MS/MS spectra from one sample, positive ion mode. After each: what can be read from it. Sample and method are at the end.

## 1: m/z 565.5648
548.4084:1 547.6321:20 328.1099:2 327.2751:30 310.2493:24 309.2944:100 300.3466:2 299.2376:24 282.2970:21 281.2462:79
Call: Ion formula C36H73N2O2+; adduct and structure open. A better scan would help confirm this. Much of the strong signal is not assigned to this ion. Retention 59.8 min.

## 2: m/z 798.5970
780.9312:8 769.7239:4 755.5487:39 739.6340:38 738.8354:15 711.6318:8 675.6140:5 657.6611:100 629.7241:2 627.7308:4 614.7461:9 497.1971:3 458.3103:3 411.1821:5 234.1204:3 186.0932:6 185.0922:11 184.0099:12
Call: Ion formula C45H85NO8P+; adduct and structure open. A better scan would help confirm this. Retention 59.9 min.

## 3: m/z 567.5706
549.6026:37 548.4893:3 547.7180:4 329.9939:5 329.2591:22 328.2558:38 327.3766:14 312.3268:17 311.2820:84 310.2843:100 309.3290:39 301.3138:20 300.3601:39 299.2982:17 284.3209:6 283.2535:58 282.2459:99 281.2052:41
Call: Tentative composition C36H73N2O2+. What was isolated is the M+2 isotope of that ion. Retention 59.9 min.

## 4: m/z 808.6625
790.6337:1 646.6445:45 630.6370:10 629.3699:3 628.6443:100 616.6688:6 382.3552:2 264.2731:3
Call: Ion formula C48H90NO8+; adduct and structure open. A better scan would help confirm this. Retention 60.0 min.

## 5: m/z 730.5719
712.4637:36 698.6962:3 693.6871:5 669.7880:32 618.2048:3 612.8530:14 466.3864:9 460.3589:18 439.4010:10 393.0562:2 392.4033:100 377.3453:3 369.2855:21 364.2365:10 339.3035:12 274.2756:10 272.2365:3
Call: Ion formula C41H81NO7P+; adduct and structure open. A better scan would help confirm this. Retention 60.4 min.

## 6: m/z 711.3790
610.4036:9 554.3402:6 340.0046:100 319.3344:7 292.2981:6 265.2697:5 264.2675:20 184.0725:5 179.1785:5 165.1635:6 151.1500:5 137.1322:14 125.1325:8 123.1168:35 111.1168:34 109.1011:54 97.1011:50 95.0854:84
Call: Small ions: 165.1635 C12H21+, 137.1322 C10H17+, 125.1325 C9H17+, 123.1168 C9H15+, 111.1168 C8H15+, 109.1011 C8H13+, 97.1011 C7H13+, 95.0854 C7H11+. Retention 60.5 min.

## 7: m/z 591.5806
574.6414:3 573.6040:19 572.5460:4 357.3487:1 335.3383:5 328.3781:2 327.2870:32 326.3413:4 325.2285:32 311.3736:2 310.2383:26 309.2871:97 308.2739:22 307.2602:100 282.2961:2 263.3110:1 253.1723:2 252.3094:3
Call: Ion formula C38H75N2O2+; adduct and structure open. A better scan would help confirm this. Retention 60.5 min.

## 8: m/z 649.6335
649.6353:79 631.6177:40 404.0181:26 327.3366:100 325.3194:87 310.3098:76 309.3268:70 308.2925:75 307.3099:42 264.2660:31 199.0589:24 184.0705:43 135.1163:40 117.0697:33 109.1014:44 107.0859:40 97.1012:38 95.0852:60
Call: Possibly a dimer of the ion at 325.3194. Small ions: 135.1163 C10H15+, 117.0697 C9H9+, 109.1014 C8H13+, 107.0859 C8H11+, 97.1012 C7H13+, 95.0852 C7H11+. Retention 60.5 min.

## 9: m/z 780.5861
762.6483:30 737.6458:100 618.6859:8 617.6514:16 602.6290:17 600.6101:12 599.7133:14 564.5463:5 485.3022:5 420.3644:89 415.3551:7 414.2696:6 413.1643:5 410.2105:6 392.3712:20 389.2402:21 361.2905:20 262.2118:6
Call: Tentative composition C45H83NO7P+. Retention 60.6 min.

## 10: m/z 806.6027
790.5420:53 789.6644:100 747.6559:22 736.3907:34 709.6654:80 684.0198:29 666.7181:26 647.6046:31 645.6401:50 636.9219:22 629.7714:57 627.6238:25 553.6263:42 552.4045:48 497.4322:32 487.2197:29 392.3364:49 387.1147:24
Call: Tentative composition C47H85NO7P+. Retention 60.6 min.

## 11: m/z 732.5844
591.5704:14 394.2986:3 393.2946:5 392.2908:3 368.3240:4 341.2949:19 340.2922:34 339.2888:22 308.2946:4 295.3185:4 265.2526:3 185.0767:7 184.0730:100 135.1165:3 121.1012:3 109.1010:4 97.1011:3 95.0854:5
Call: Tentative composition C41H83NO7P+. Likely class: Glycerophospholipids. Retention 60.6 min.
Assigned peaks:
- 591.5704 C39H75O3+
- 339.2888 C21H39O3+
- 308.2946 C20H38NO+
- 184.0730 C5H15NO4P+
- 95.0854 C7H11+

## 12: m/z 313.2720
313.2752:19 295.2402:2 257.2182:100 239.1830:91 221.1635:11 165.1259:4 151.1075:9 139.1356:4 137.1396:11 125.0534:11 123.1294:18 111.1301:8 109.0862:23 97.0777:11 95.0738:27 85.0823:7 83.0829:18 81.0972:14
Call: Ion formula C19H37O3+; adduct and structure open. A better scan would help confirm this. Much of the strong signal is not assigned to this ion. Retention 60.6 min.

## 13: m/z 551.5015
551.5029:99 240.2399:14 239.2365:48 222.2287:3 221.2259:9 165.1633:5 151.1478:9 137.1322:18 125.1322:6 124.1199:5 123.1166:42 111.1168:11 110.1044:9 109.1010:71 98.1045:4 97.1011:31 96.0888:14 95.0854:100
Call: Ion formula C35H67O4+; adduct and structure open. Likely class: Glycerolipids. Retention 60.7 min.
Assigned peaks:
- 551.5029 C35H67O4+ precursor
- 239.2365 C16H31O+
- 221.2259 C16H29+
- 165.1633 C12H21+
- 151.1478 C11H19+
- 137.1322 C10H17+
- 125.1322 C9H17+
- 123.1166 C9H15+
- 111.1168 C8H15+
- 109.1010 C8H13+
- 97.1011 C7H13+
- 95.0854 C7H11+

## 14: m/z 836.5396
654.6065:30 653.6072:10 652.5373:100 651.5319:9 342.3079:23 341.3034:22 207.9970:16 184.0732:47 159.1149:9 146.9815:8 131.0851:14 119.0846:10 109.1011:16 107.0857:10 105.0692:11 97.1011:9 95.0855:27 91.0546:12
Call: Tentative composition C46H79NO10P+. Likely class: Glycerophospholipids. Retention 60.7 min.
Assigned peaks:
- 653.6072 C44H79NO2+•
- 341.3034 C21H41O3+
- 184.0732 C5H15NO4P+
- 131.0851 C10H11+
- 119.0846 C9H11+
- 109.1011 C8H13+
- 107.0857 C8H11+
- 105.0692 C8H9+
- 97.1011 C7H13+
- 95.0855 C7H11+
- 91.0546 C7H7+

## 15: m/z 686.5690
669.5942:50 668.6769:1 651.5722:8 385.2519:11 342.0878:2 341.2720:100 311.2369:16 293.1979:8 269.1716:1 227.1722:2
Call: Tentative composition C43H76NO5+. A better scan would help confirm this. Retention 60.7 min.
Assigned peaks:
- 341.2720 C23H35NO+•
- 311.2369 C22H31O+

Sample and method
Organism or sample type: Mus musculus
Instrument: LTQ Orbitrap Velos
Sample metadata: extract: MPLEx chloroform/methanol, lipid phase; treatment: West Nile virus E218A mutant; method: LC-MS/MS lipidomics, positive mode, C18 150 mm; time: 6 days; strain: C57BL/6J; material: brain cortex
Data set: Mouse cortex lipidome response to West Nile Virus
